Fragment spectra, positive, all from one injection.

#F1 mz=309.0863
100.991 1
188.808 1
206.084 7
235.087 2
263.081 100 C16H11N2O2+ (loss of CH2O2)
264.084 6
281.092 38 C16H13N2O3+ (loss of CO)
309.087 89 precursor
ID: [M+H]+ of C17H12N2O4, probably Flazin, O=C(O)c1cc2c([nH]c3ccccc32)c(-c2ccc(CO)o2)n1. (p = 0.76). tR 228 s.
Possible structures for C17H12N2O4 [M+H]+ (probability): Flazin, O=C(O)c1cc2c([nH]c3ccccc32)c(-c2ccc(CO)o2)n1, p=0.76; none of these, p=0.24

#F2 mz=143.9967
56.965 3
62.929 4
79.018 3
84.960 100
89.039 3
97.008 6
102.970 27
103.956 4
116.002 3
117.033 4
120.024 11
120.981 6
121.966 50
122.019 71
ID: Reads as inorganic or metal-containing ion. This scan alone may not settle the call. (p = 0.78). tR 229 s.

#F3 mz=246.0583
130.077 7 C10H10+•
139.001 8
204.047 15 C11H10NOS+ (loss of C2H2O)
212.071 16 C13H10NO2+ (loss of H2S)
228.048 44 C13H10NOS+ (loss of H2O)
246.059 100 precursor
ID: Likely formula C13H11NO2S ([M+H]+, ion C13H12NO2S+). (p = 0.88). tR 235 s.
Possible structures for C13H11NO2S [M+H]+ (probability): 2-(2-aminophenyl)sulfanylbenzoic acid, Nc1ccccc1Sc1ccccc1C(=O)O, p=0.33; 2-[(4-Methylphenyl)thio]nicotinic acid, Cc1ccc(Sc2ncccc2C(=O)O)cc1, p=0.06; none of these, p=0.61

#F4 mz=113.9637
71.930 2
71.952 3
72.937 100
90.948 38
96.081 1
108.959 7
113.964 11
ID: Probably not a sample metabolite as such: iron adduct ion, FeC2H4NO+. (p = 0.97). tR 239 s.

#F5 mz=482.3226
110.071 90 C5H8N3+
121.006 5
156.001 5
156.077 100 C6H10N3O2+
482.324 33 precursor
ID: Tentative composition C25H44N3O6+. This scan alone may not settle the call. (p = 0.85). tR 243 s.

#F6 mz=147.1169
52.952 5
64.928 11
69.012 4
79.054 8 C6H7+ (loss of C5H8)
91.054 35 C7H7+ (loss of C4H8)
91.912 6
105.070 69 C8H9+ (loss of C3H6)
105.954 6
119.049 10
119.086 80 C9H11+ (loss of C2H4)
123.964 76
124.015 8
142.046 5
147.117 100 precursor
ID: Tentative composition C11H15+. (p = 0.89). tR 244 s.

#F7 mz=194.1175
58.066 20 C3H8N+ (loss of C8H8O2)
71.952 2
91.911 2
102.030 1
107.049 2 C7H7O+ (loss of C4H9NO)
109.895 1
135.044 55 C8H7O2+ (loss of C3H9N)
150.134 1
152.867 2
194.118 100 precursor
ID: [M]+ of C11H16NO2; best candidate, uncertain: (4-carboxyphenyl)methyl-trimethylazanium, C[N+](C)(C)Cc1ccc(C(=O)O)cc1. (p = 0.57). tR 249 s.
Possible structures for C11H16NO2 [M]+ (probability): (4-carboxyphenyl)methyl-trimethylazanium, C[N+](C)(C)Cc1ccc(C(=O)O)cc1, p=0.57; (3-carboxyphenyl)methyl-trimethylazanium, C[N+](C)(C)Cc1cccc(C(=O)O)c1, p=0.06; none of these, p=0.37

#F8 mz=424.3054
93.070 2
119.085 2
133.102 2
159.116 2
173.132 2
199.148 1
227.144 2
229.159 2
283.207 2
335.236 16 C24H31O+ (loss of H11NO4)
353.247 32 C24H33O2+ (loss of H9NO3)
371.258 100 C24H35O3+ (loss of 2 H2O + NH3)
372.263 9
392.129 1
ID: Likely 3-Dehydrocholic acid, CC(CCC(=O)O)C1CCC2C3C(O)CC4CC(=O)CCC4(C)C3CC(O)C12C or a close isomer (C24H38O5, [M+NH4]+). (p = 0.86). tR 253 s.
Possible structures for C24H38O5 [M+NH4]+ (probability): 3-Dehydrocholic acid, CC(CCC(=O)O)C1CCC2C3C(O)CC4CC(=O)CCC4(C)C3CC(O)C12C, p=0.38; none of these, p=0.62

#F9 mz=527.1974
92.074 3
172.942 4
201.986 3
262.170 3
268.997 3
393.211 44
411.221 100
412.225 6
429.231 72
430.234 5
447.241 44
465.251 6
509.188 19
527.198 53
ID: Neutral losses: H2O to 509.188, SO3 to 447.241. Ranked ion formulas (unconfirmed): C25H36ClN2O6S+ (89% of fragment height). tR 256 s.

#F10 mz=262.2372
88.075 5 C4H10NO+ (loss of C10H22O2)
103.853 5
112.922 5
121.010 5
214.216 41 C13H28NO+ (loss of CH4O2)
262.239 100 precursor
ID: Likely formula C14H31NO3 ([M+H]+, ion C14H32NO3+). (p = 0.77). tR 263 s.

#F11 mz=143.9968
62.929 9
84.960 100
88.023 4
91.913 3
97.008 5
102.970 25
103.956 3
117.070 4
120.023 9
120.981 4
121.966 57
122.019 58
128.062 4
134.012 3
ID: Reads as inorganic or metal-containing ion. This scan alone may not settle the call. (p = 0.78). tR 268 s.

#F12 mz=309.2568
81.070 4 C6H9+
93.070 3 C7H9+
95.085 13 C7H11+
135.116 4 C10H15+ (loss of C13H18)
145.101 3 C11H13+ (loss of C12H20)
159.117 4 C12H15+ (loss of C11H18)
161.133 4 C12H17+ (loss of C11H16)
185.133 5 C14H17+ (loss of C9H16)
199.148 6 C15H19+ (loss of C8H14)
213.164 5 C16H21+ (loss of C7H12)
215.071 4
253.196 4 C19H25+ (loss of C4H8)
297.068 3
309.256 100 precursor
ID: Tentative composition C23H33+. (p = 0.71). tR 270 s.
Possible structures for C23H36O2 [M+H-2H2O]+ (probability): Dimepregnen, CC(=O)C1C(C)CC2C3CC(C)C4=CC(O)CCC4(C)C3CCC21C, p=0.09; C#CC(C)C1CCC2C3C(O)CC4CC(O)CCC4(C)C3CCC12C (in silico), p=0.03; CC(=O)C1(C)C(C)CC2C3CC=C4CC(O)CCC4(C)C3CCC21C, p=0.03; none of these, p=0.85

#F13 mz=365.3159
55.055 4 C4H7+
57.971 3
67.055 4 C5H7+
70.065 18 C4H8N+
72.081 66 C4H10N+
74.046 3
81.070 4 C6H9+
95.086 8 C7H11+
114.063 4
136.055 4
145.834 4
330.279 5 C22H36NO+ (loss of H2O + NH3)
348.290 44 C22H38NO2+ (loss of NH3)
365.316 100 precursor
ID: Tentatively the lipid FA 18:3;O amide of putrescine (C22H40N2O2, [M+H]+). (p = 0.81). tR 277 s.

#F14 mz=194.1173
50.918 1
58.066 20 C3H8N+ (loss of C8H8O2)
71.952 3
95.096 1
107.049 3 C7H7O+ (loss of C4H9NO)
112.978 2
133.101 3
135.044 69 C8H7O2+ (loss of C3H9N)
136.049 1
137.087 1
147.118 1
175.148 3
194.118 100 precursor
ID: [M]+ of C11H16NO2; best candidate, uncertain: (4-carboxyphenyl)methyl-trimethylazanium, C[N+](C)(C)Cc1ccc(C(=O)O)cc1. (p = 0.57). tR 280 s.
Possible structures for C11H16NO2 [M]+ (probability): (4-carboxyphenyl)methyl-trimethylazanium, C[N+](C)(C)Cc1ccc(C(=O)O)cc1, p=0.57; (3-carboxyphenyl)methyl-trimethylazanium, C[N+](C)(C)Cc1cccc(C(=O)O)c1, p=0.06; none of these, p=0.37

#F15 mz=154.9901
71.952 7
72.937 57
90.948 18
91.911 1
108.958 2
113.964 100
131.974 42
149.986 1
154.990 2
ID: Reads as inorganic or metal-containing ion. (p = 0.80). tR 280 s.

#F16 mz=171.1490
52.969 6
55.055 6 C4H7+ (loss of C5H12N2O)
72.045 67 C3H6NO+ (loss of C6H13N)
83.086 15 C6H11+ (loss of C3H8N2O)
88.953 29
89.071 100 C3H9N2O+ (loss of C6H10)
107.951 14
111.845 6
125.961 9
130.966 24
143.085 7
148.977 60
156.094 30
171.149 95 precursor
ID: Tentatively 3-Cyclohexyl-1,1-dimethylurea, CN(C)C(=O)NC1CCCCC1 or a related isomer (C9H18N2O, [M+H]+). (p = 0.63). tR 285 s.
Possible structures for C9H18N2O [M+H]+ (probability): 3-Cyclohexyl-1,1-dimethylurea, CN(C)C(=O)NC1CCCCC1, p=0.45; none of these, p=0.55

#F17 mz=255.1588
57.070 6 C4H9+ (loss of C10H14O4)
91.911 3
109.101 19 C8H13+ (loss of C6H10O4)
135.080 4
137.096 4 C9H13O+ (loss of C5H10O3)
139.075 13 C8H11O2+ (loss of C6H12O2)
149.133 11 C11H17+ (loss of C3H6O4)
151.149 5 C11H19+ (loss of C3H4O4)
167.143 6 C11H19O+ (loss of C3H4O3)
176.938 3
193.160 3
195.138 100 C12H19O2+ (loss of C2H4O2)
232.928 4
250.938 4
ID: Likely formula C14H22O4 ([M+H]+, ion C14H23O4+). (p = 0.89). tR 288 s.

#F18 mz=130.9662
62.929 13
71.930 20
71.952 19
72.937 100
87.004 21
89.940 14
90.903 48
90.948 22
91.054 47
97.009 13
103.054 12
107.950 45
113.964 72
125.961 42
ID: Reads as inorganic or metal-containing ion. (p = 0.80). tR 290 s.

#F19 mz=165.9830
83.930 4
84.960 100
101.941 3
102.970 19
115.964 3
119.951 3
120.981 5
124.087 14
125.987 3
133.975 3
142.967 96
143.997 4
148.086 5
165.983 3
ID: Reads as inorganic or metal-containing ion. (p = 0.80). tR 292 s.

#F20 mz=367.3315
67.054 5 C5H7+
72.081 44 C4H10N+
87.963 4
91.912 5
94.975 4
109.101 5 C8H13+
120.919 5
121.101 6 C9H13+
149.159 5
275.900 5
350.305 64 C22H40NO2+ (loss of NH3)
367.333 100 precursor
ID: Tentatively the lipid FA 18:2;O amide of putrescine (C22H42N2O2, [M+H]+). (p = 0.67). tR 293 s.

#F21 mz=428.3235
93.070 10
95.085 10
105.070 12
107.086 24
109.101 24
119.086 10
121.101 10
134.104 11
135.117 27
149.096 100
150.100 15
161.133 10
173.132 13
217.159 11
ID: Tentative composition C28H43O3+. The selected precursor is its M+1 isotope peak. (p = 0.85). tR 294 s.

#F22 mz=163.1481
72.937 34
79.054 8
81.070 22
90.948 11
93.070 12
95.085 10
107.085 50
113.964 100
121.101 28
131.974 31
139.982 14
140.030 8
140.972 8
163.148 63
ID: Ion formula C12H19+; adduct and structure open. This scan alone may not settle the call. tR 296 s.

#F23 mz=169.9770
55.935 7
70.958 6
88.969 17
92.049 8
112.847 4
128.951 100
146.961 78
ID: Reads as inorganic or metal-containing ion. (p = 0.80). tR 301 s.

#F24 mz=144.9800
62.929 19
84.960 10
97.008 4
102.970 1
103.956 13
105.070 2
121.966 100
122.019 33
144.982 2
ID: Reads as inorganic or metal-containing ion. (p = 0.80). tR 303 s.

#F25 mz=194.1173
52.911 1
58.066 17 C3H8N+ (loss of C8H8O2)
71.952 3
91.912 2
111.968 6
129.979 2
135.044 64 C8H7O2+ (loss of C3H9N)
136.048 1
148.977 2
149.058 1
194.117 100 precursor
ID: [M]+ of C11H16NO2; best candidate, uncertain: (4-carboxyphenyl)methyl-trimethylazanium, C[N+](C)(C)Cc1ccc(C(=O)O)cc1. (p = 0.57). tR 311 s.
Possible structures for C11H16NO2 [M]+ (probability): (4-carboxyphenyl)methyl-trimethylazanium, C[N+](C)(C)Cc1ccc(C(=O)O)cc1, p=0.57; (3-carboxyphenyl)methyl-trimethylazanium, C[N+](C)(C)Cc1cccc(C(=O)O)c1, p=0.06; none of these, p=0.37

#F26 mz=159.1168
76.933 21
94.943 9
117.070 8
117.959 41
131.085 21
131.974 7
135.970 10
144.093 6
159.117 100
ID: Ion formula C12H15+; adduct and structure open. This scan alone may not settle the call. tR 316 s.

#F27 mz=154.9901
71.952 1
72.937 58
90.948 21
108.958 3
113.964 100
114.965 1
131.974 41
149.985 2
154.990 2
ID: Reads as inorganic or metal-containing ion. (p = 0.80). tR 316 s.

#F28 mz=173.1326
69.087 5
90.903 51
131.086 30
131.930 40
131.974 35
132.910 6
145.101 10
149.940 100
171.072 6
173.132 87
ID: Ion formula C13H17+; adduct and structure open. This scan alone may not settle the call. Much of the strong signal is not assigned to this ion. tR 316 s.

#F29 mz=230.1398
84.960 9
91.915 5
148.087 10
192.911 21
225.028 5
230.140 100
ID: Tentative composition C12H16N5+. This scan alone may not settle the call. tR 317 s.

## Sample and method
Organism: Mus musculus
Acquired on: Q Exactive
This injection: strain: C57BL/6N; material: feces; latitude and longitude as deposited: 40.10 N, 107.25 W; time: day 48; social defeat: SD; method: C18 reverse phase, positive mode, Q Exactive; setting: normal light:dark cycle; treatment: vehicle (borate-buffered saline)
Dataset: ONR Primary - Stool
Repository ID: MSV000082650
